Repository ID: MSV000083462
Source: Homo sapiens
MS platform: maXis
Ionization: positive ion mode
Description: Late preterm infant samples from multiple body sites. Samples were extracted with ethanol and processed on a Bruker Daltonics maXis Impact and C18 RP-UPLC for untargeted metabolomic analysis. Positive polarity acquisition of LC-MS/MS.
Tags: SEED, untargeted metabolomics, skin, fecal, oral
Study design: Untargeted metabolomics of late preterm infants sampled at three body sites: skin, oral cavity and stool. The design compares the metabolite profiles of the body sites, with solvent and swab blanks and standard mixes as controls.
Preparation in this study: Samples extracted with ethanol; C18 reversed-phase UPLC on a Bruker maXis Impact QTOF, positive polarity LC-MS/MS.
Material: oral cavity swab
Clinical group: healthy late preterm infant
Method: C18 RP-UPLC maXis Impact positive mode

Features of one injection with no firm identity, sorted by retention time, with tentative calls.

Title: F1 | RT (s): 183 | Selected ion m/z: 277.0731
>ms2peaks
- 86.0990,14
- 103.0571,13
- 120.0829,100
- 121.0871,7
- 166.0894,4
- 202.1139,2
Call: Ion formula probably C14H13O6+. A better scan would help confirm this. Much of the strong signal is not assigned to this ion.

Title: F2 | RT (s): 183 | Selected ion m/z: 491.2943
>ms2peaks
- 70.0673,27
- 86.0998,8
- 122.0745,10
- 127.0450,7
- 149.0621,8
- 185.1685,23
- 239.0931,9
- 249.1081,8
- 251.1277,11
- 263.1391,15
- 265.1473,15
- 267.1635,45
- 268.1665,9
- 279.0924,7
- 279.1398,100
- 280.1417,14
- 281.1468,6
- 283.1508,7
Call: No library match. Candidate ion formulas, none certain: C27H43N2O4S+, score 0.08.

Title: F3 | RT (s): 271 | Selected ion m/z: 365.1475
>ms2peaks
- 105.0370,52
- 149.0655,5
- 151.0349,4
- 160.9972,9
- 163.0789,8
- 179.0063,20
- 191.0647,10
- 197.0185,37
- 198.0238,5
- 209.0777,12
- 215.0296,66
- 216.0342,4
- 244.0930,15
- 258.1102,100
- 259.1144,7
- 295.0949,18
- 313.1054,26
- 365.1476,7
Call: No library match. Candidate ion formulas, none certain: C19H20F3N2O2+, score 0.08.

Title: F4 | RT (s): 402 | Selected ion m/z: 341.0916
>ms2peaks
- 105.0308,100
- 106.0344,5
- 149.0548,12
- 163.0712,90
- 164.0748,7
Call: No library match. Candidate ion formulas, none certain: C13H17N4O5S+, score 0.26.

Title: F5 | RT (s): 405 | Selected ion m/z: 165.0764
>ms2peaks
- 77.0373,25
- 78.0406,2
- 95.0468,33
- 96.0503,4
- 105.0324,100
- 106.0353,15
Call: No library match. Candidate ion formulas, none certain: C7H9N4O+, score 0.66.

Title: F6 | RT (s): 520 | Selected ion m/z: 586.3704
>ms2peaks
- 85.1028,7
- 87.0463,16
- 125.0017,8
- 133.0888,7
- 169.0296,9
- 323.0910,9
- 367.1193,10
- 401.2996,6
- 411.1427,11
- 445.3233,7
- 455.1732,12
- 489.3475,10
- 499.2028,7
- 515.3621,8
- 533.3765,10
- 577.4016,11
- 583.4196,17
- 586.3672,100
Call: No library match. Formula: undetermined. Fragments with one fitting formula: 85.1028 C6H13+.

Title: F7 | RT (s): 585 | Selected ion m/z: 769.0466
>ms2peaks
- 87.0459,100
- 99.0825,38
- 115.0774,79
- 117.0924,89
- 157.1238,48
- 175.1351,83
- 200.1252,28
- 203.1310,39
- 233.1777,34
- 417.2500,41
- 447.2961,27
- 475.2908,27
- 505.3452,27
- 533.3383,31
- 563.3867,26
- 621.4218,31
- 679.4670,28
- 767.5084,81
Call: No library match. Formula: undetermined. Fragments with one fitting formula: 115.0774 C6H11O2+, 99.0825 C6H11O+, 87.0459 C4H7O2+.

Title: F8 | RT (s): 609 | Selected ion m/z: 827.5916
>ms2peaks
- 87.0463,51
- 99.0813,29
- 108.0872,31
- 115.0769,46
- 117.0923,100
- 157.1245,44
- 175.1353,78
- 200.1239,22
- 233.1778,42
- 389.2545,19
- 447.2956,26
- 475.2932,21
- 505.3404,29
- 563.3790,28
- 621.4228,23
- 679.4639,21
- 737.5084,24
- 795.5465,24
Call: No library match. Formula: undetermined. Fragments with one fitting formula: 157.1245 C9H17O2+.

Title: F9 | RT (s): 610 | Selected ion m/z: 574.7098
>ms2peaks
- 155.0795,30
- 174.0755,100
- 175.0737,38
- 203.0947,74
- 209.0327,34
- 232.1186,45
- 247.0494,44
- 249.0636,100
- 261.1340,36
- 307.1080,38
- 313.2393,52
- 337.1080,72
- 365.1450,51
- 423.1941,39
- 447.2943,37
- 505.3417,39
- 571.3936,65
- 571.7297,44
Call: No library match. Formula: undetermined.

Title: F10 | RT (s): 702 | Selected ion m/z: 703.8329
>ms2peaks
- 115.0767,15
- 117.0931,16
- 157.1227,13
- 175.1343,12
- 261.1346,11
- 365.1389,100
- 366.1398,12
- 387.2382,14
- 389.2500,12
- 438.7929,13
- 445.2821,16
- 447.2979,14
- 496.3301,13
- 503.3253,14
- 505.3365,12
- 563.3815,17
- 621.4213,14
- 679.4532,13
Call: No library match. Formula: undetermined. Fragments with one fitting formula: 117.0931 C6H13O2+.
